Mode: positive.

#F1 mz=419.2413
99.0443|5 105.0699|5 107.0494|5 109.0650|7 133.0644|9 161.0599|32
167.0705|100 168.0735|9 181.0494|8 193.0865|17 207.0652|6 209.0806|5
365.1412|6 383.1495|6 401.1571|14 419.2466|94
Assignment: Candidate ion formulas, none certain: C24H35O6+, score 0.77. Under C24H35O6+: peaks explained: 193.0865 C11H13O3+, 167.0705 C9H11O3+, 161.0599 C10H9O2+, 133.0644 C9H9O+. Retention 4.0 min.

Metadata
Instrument: Q Exactive
Run type: blank
Method: C18 RP-UHPLC Q Exactive positive
Data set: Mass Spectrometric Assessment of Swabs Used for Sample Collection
Tags: Swab, metabolomics, GNPS, feces
